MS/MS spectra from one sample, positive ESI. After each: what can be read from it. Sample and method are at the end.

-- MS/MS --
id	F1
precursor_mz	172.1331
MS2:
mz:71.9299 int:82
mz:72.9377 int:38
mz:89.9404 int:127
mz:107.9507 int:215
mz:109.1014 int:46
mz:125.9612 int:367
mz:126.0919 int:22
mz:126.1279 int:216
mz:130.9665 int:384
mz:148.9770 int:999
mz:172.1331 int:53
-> Ion formula C9H18NO2+; adduct and structure open. Much of the strong signal is not assigned to this ion. Retention time: 486 s.

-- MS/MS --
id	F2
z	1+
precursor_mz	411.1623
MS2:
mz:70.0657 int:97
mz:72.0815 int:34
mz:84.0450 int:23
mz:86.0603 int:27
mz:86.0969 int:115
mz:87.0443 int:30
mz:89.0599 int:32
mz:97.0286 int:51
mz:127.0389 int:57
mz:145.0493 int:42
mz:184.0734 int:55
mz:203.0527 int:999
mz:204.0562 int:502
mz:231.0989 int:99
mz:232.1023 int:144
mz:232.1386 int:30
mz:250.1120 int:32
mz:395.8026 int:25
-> By mass alone: 127.0389 C6H7O3+, 97.0286 C5H5O2+, 86.0969 C5H12N+, 70.0657 C4H8N+. No formula scored well. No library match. Retention time: 487 s.

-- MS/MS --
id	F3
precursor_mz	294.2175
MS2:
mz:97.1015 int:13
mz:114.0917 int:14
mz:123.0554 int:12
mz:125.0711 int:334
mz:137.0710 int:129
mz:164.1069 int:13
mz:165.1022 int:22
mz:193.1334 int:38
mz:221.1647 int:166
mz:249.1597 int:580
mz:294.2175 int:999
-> Losses from the precursor: C2H7N to 249.1597. By mass alone: 137.0710 C7H9N2O+, 125.0711 C6H9N2O+. No formula scored well. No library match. Retention time: 489 s.

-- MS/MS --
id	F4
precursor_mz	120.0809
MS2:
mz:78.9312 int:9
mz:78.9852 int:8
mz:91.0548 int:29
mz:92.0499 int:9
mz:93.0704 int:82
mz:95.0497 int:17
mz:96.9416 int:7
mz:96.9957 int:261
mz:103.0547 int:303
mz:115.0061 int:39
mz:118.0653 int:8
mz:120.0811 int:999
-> Ion formula probably C8H10N+. May be an in-source fragment. (p = 0.90). Retention time: 490 s.
Assigned peaks: 120.0811 = C8H10N+ (precursor); 103.0547 = C8H7+ loss of NH3; 93.0704 = C7H9+ loss of HCN; 91.0548 = C7H7+ loss of CH3N

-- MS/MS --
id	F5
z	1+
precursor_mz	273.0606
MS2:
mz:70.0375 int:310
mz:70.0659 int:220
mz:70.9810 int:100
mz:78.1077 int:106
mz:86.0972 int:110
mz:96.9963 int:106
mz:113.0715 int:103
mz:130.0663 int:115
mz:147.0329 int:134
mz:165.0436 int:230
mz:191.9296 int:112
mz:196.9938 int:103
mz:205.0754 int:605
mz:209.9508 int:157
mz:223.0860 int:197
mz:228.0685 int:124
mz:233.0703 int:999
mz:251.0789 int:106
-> No formula scored well. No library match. Retention time: 491 s.

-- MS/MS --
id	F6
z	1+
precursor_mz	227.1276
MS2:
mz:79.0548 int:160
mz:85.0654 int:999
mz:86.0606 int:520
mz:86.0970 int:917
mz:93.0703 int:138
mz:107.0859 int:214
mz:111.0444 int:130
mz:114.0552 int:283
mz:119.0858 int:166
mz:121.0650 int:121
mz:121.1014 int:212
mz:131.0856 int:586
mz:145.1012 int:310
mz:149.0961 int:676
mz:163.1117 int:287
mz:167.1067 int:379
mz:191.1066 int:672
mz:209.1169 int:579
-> Losses from the precursor: H2O to 209.1169, 2 H2O to 191.1066, C2H4O2 to 167.1067, CH2O2 + H2O to 163.1117. By mass alone: 149.0961 C10H13O+, 121.1014 C9H13+, 121.0650 C8H9O+, 119.0858 C9H11+, 111.0444 C6H7O2+, 107.0859 C8H11+, 93.0703 C7H9+, 86.0970 C5H12N+, 85.0654 C5H9O+, 79.0548 C6H7+. Often a marker: 86.0970 (leucine or isoleucine immonium); isomers are possible. No formula scored well. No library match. Retention time: 493 s.

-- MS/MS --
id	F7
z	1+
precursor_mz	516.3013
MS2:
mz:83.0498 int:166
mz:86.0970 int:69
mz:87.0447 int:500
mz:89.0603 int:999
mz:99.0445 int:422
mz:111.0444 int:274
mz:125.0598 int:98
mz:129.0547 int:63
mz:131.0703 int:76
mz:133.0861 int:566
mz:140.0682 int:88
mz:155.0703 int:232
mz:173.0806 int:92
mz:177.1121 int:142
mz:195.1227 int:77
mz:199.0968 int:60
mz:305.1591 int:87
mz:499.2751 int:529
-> Ion formula probably C22H46NO12+. (p = 0.69). Retention time: 494 s.
Assigned peaks: 499.2751 = C22H43O12+ loss of NH3; 199.0968 = C10H15O4+; 195.1227 = C8H19O5+; 177.1121 = C8H17O4+; 173.0806 = C8H13O4+; 155.0703 = C8H11O3+; 133.0861 = C6H13O3+; 131.0703 = C6H11O3+; 129.0547 = C6H9O3+; 125.0598 = C7H9O2+; 111.0444 = C6H7O2+; 99.0445 = C5H7O2+; 89.0603 = C4H9O2+; 87.0447 = C4H7O2+; 83.0498 = C5H7O+
Possible structures for C22H42O12 [M+NH4]+ (probability): OCCOCCOCCOCCOC1COC2C(OCCOCCOCCOCCO)COC12: 0.28; O=C(CCCCC(=O)OCCOCCOCCOCCO)OCCOCCOCCOCCO: 0.06; OCCOCCOCCOCCOCCOC1COC2C(OCCOCCOCCO)COC12 (in silico): 0.03; other: 0.63

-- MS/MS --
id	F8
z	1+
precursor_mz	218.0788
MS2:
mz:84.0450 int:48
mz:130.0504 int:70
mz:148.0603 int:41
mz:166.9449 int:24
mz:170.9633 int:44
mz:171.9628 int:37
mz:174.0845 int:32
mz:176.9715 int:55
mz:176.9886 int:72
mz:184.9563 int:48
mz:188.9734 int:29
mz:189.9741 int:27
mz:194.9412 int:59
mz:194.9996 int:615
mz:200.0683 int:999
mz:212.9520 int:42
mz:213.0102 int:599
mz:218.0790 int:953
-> Ion formula probably C10H13NNaO3+. A better scan would help confirm this. Retention time: 494 s.

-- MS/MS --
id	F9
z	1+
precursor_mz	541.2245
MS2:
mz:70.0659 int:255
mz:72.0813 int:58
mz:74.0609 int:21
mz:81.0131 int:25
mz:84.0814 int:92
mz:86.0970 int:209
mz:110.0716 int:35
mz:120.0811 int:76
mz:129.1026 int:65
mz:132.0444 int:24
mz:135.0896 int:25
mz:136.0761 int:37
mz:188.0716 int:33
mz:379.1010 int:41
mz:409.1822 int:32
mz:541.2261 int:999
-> By mass alone: 136.0761 C8H10NO+, 132.0444 C8H6NO+, 129.1026 C6H13N2O+, 120.0811 C8H10N+, 110.0716 C5H8N3+, 86.0970 C5H12N+, 84.0814 C5H10N+, 72.0813 C4H10N+, 70.0659 C4H8N+. Often a marker: 120.0811 (phenylalanine immonium), 86.0970 (leucine or isoleucine immonium), 84.0814 (lysine or pipecolate immonium); isomers are possible. No formula scored well. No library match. Retention time: 495 s.

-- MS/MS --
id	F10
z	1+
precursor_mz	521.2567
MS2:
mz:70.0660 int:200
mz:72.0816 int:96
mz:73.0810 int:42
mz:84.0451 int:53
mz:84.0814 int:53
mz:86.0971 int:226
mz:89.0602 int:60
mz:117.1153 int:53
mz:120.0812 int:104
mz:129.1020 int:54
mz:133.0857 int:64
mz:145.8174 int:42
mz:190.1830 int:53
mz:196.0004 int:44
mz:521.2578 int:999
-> By mass alone: 120.0812 C8H10N+, 89.0602 C4H9O2+, 86.0971 C5H12N+, 84.0814 C5H10N+, 84.0451 C4H6NO+. Often a marker: 120.0812 (phenylalanine immonium), 89.0602 (polyethylene glycol unit), 86.0971 (leucine or isoleucine immonium); isomers are possible. No formula scored well. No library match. Retention time: 496 s.

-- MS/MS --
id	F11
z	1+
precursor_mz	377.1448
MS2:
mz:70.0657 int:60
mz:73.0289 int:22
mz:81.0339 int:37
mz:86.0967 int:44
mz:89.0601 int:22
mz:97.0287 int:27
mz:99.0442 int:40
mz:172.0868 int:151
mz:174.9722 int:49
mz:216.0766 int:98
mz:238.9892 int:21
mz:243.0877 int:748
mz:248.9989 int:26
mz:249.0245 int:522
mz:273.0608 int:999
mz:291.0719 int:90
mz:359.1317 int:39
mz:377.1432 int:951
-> Ranked ion formulas (unconfirmed): C16H25O10+, score 0.74. The first would be C16H24O10 as [M+H]+. Under C16H25O10+: peaks explained: 291.0719 C11H15O9+, 273.0608 C11H13O8+, 249.0245 C8H9O9+, 243.0877 C11H15O6+, 174.9722 CH3O10+, 99.0442 C5H7O2+. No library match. Retention time: 497 s.

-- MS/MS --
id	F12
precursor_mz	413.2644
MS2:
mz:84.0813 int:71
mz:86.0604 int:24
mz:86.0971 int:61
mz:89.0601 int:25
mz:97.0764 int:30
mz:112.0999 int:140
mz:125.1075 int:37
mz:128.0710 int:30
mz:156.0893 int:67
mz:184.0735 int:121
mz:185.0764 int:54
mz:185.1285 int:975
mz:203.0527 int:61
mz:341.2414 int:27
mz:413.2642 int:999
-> By mass alone: 86.0971 C5H12N+, 84.0813 C5H10N+. Ranked ion formulas (unconfirmed): C21H37N2O6+, score 0.44. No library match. Retention time: 499 s.

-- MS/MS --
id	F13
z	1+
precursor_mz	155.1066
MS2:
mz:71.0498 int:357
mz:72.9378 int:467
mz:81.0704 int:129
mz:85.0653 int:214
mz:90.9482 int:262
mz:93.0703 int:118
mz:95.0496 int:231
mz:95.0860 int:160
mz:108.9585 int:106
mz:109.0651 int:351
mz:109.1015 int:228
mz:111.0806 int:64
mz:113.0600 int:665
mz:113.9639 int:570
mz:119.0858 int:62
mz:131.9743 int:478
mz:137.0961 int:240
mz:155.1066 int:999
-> Ion C9H15O2+, likely [M+H]+ of C9H14O2; structure open. (p = 0.82). Retention time: 500 s.
Assigned peaks: 155.1066 = C9H15O2+ (precursor); 137.0961 = C9H13O+ loss of H2O; 119.0858 = C9H11+ loss of 2 H2O; 113.0600 = C6H9O2+ loss of C3H6; 111.0806 = C7H11O+ loss of C2H4O; 109.1015 = C8H13+ loss of CH2O2; 109.0651 = C7H9O+ loss of C2H6O; 95.0860 = C7H11+ loss of C2H4O2; 95.0496 = C6H7O+ loss of C3H8O; 93.0703 = C7H9+ loss of C2H6O2; 85.0653 = C5H9O+ loss of C4H6O; 81.0704 = C6H9+ loss of C3H6O2; 71.0498 = C4H7O+ loss of C5H8O

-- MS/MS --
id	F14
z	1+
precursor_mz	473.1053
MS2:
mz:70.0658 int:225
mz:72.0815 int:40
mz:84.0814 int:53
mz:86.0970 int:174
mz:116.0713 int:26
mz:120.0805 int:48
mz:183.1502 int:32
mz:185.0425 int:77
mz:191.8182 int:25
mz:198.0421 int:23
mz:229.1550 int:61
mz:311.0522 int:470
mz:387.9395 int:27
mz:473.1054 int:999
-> By mass alone: 116.0713 C5H10NO2+, 86.0970 C5H12N+, 84.0814 C5H10N+, 72.0815 C4H10N+, 70.0658 C4H8N+. Often a marker: 86.0970 (leucine or isoleucine immonium), 70.0658 (proline immonium); isomers are possible. No formula scored well. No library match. Retention time: 502 s.

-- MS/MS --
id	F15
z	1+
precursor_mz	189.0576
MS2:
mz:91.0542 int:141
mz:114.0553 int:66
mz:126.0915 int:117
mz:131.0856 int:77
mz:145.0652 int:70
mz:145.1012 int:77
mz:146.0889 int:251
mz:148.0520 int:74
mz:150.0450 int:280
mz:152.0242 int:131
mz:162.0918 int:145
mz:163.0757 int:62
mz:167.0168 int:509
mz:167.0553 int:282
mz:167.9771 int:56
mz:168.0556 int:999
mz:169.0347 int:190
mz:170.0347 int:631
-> By mass alone: 114.0553 C5H8NO2+. No formula scored well. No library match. Retention time: 504 s.

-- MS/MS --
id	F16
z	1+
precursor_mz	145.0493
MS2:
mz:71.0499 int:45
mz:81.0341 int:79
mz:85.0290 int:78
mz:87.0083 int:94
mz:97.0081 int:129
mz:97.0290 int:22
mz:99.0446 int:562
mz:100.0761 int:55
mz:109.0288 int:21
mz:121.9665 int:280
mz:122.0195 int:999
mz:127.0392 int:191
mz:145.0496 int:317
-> Ion formula C6H9O4+; adduct and structure open. Much of the strong signal is not assigned to this ion. Retention time: 505 s.

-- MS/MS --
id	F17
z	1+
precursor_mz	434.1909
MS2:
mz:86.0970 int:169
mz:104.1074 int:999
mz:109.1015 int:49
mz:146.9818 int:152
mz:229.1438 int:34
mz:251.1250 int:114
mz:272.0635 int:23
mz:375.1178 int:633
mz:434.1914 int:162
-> A weak lead: LPC 9:1;O, C17H34NO8P, [M+Na]+. (p = 0.51). Retention time: 509 s.
Assigned peaks: 434.1914 = C17H34NNaO8P+ (precursor); 146.9818 = C2H5NaO4P+; 109.1015 = C8H13+; 104.1074 = C5H14NO+; 86.0970 = C5H12N+

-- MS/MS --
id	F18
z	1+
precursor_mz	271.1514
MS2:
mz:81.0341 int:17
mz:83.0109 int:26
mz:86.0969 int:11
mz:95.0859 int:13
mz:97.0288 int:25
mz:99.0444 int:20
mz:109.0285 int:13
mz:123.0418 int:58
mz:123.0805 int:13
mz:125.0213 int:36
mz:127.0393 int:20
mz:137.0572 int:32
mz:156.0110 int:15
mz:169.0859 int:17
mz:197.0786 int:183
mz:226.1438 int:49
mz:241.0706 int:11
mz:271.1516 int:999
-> Ion formula probably C12H24NaO5+. Another ion of the same compound would help confirm this. (p = 0.65). Retention time: 513 s.
Assigned peaks: 271.1516 = C12H24NaO5+ (precursor); 197.0786 = C8H14NaO4+ loss of C4H10O; 169.0859 = C9H13O3+; 137.0572 = C6H10NaO2+; 127.0393 = C6H7O3+; 125.0213 = C4H6NaO3+; 123.0805 = C8H11O+; 123.0418 = C5H8NaO2+; 109.0285 = C6H5O2+; 99.0444 = C5H7O2+; 97.0288 = C5H5O2+; 95.0859 = C7H11+; 83.0109 = C2H4NaO2+; 81.0341 = C5H5O+

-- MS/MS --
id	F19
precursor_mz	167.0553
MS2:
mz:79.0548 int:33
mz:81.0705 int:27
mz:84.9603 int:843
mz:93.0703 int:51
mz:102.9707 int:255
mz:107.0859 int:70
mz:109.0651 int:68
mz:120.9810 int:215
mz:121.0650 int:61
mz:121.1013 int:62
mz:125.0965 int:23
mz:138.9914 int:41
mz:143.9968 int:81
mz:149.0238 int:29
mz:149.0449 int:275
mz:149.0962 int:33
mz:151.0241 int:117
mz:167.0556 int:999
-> Losses from the precursor: H2O to 149.0449. By mass alone: 149.0449 C5H9O5+. No formula scored well. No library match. Retention time: 514 s.

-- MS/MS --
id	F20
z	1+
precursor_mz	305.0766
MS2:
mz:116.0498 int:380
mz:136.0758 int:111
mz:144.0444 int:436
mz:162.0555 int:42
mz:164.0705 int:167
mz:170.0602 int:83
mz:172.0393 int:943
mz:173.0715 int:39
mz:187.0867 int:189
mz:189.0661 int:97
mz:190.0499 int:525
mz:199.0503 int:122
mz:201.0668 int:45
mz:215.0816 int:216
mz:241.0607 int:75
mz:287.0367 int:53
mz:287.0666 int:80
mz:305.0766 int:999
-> Tentatively 2-(2-oxo-1,2-dihydroquinoline-4-carboxamido)succinic acid, O=C(O)CC(NC(=O)c1cc(O)nc2ccccc12)C(=O)O or a related isomer (C14H12N2O6, [M+H]+). Likely class: Carboxylic acids and derivatives. (p = 0.50). Retention time: 516 s.
Assigned peaks: 305.0766 = C14H13N2O6+ (precursor); 287.0666 = C14H11N2O5+ loss of H2O; 241.0607 = C13H9N2O3+ loss of CH2O2 + H2O; 215.0816 = C12H11N2O2+ loss of C2H2O4; 201.0668 = C11H9N2O2+; 199.0503 = C11H7N2O2+; 190.0499 = C10H8NO3+; 189.0661 = C10H9N2O2+; 187.0867 = C11H11N2O+; 173.0715 = C10H9N2O+; 172.0393 = C10H6NO2+; 170.0602 = C11H8NO+; 164.0705 = C9H10NO2+; 162.0555 = C9H8NO2+; 144.0444 = C9H6NO+; 136.0758 = C8H10NO+; 116.0498 = C8H6N+
Possible structures for C14H12N2O6 [M+H]+ (probability): 2-(2-oxo-1,2-dihydroquinoline-4-carboxamido)succinic acid, O=C(O)CC(NC(=O)c1cc(O)nc2ccccc12)C(=O)O: 0.30; other: 0.70

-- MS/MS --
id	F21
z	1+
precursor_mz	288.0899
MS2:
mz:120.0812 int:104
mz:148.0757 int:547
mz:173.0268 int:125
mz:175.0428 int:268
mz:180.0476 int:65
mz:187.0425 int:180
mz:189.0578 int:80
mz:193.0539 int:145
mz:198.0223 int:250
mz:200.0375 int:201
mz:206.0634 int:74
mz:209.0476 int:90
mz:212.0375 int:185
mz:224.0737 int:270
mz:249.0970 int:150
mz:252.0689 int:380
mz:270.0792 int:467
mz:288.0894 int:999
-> Ion formula probably C12H18NO5S+. (p = 0.87). Retention time: 518 s.
Assigned peaks: 288.0894 = C12H18NO5S+ (precursor); 252.0689 = C12H14NO3S+ loss of 2 H2O; 212.0375 = C9H10NO3S+ loss of C3H8O2; 209.0476 = C7H13O5S+ loss of C5H5N; 206.0634 = C11H12NOS+ loss of CH6O4; 200.0375 = C8H10NO3S+ loss of C4H8O2; 198.0223 = C8H8NO3S+ loss of C4H10O2; 193.0539 = C7H13O4S+ loss of C5H5NO; 189.0578 = C8H13O3S+ loss of C4H5NO2; 187.0425 = C8H11O3S+; 180.0476 = C9H10NOS+; 175.0428 = C7H11O3S+; 173.0268 = C7H9O3S+; 148.0757 = C9H10NO+; 120.0812 = C8H10N+

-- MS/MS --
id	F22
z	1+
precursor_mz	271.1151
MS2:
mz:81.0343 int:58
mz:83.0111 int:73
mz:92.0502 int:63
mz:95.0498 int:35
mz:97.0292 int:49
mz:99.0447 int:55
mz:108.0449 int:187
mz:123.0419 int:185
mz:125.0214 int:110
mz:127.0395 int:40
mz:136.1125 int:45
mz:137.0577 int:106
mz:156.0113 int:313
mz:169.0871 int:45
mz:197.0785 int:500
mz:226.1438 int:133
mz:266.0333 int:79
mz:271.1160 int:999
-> Ion formula probably C11H20NaO6+. Another ion of the same compound would help confirm this. (p = 0.79). Retention time: 521 s.
Assigned peaks: 271.1160 = C11H20NaO6+ (precursor); 197.0785 = C8H14NaO4+ loss of C3H6O2; 169.0871 = C9H13O3+; 137.0577 = C6H10NaO2+; 127.0395 = C6H7O3+; 125.0214 = C4H6NaO3+; 123.0419 = C5H8NaO2+; 99.0447 = C5H7O2+; 97.0292 = C5H5O2+; 95.0498 = C6H7O+; 83.0111 = C2H4NaO2+; 81.0343 = C5H5O+

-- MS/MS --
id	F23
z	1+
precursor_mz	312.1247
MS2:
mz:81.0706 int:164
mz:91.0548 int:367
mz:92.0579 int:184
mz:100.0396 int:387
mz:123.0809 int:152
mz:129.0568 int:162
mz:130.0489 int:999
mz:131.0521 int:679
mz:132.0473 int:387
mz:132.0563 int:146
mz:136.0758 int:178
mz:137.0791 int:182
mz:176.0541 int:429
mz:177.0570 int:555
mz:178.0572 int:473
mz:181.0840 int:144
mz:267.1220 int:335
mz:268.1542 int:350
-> By mass alone: 136.0758 C8H10NO+, 123.0809 C8H11O+, 100.0396 C4H6NO2+, 91.0548 C7H7+, 81.0706 C6H9+. Often a marker: 136.0758 (tyrosine immonium), 91.0548 (benzyl or tropylium); isomers are possible. No formula scored well. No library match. Retention time: 531 s.

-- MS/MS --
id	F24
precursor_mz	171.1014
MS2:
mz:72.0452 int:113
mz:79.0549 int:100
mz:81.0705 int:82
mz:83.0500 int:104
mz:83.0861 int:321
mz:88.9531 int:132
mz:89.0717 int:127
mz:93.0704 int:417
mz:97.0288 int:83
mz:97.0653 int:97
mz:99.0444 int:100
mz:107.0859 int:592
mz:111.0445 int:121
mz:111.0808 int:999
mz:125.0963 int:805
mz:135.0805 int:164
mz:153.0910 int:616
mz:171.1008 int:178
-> Ion C9H15O3+, likely [M+H]+ of C9H14O3; structure open. (p = 0.85). Retention time: 532 s.
Assigned peaks: 171.1008 = C9H15O3+ (precursor); 153.0910 = C9H13O2+ loss of H2O; 135.0805 = C9H11O+ loss of 2 H2O; 125.0963 = C8H13O+ loss of CH2O2; 111.0808 = C7H11O+ loss of C2H4O2; 111.0445 = C6H7O2+ loss of C3H8O; 107.0859 = C8H11+ loss of CH2O2 + H2O; 99.0444 = C5H7O2+ loss of C4H8O; 97.0653 = C6H9O+ loss of C3H6O2; 97.0288 = C5H5O2+ loss of C4H10O; 93.0704 = C7H9+ loss of C2H6O3; 83.0861 = C6H11+ loss of C3H4O3; 83.0500 = C5H7O+ loss of C4H8O2; 81.0705 = C6H9+ loss of C3H6O3; 79.0549 = C6H7+ loss of C3H8O3

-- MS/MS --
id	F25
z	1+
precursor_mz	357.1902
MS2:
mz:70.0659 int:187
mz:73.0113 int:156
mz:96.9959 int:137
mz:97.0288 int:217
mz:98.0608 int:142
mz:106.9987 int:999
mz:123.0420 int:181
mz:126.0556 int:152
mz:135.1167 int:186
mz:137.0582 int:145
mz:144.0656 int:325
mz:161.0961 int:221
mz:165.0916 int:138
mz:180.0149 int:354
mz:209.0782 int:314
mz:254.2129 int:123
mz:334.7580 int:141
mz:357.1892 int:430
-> By mass alone: 165.0916 C10H13O2+, 161.0961 C11H13O+, 144.0656 C6H10NO3+, 126.0556 C6H8NO2+, 98.0608 C5H8NO+, 97.0288 C5H5O2+, 70.0659 C4H8N+. Often a marker: 70.0659 (proline immonium); isomers are possible. No formula scored well. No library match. Retention time: 535 s.

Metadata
Study organism: Streptomyces
Instrument: Q Exactive
Project: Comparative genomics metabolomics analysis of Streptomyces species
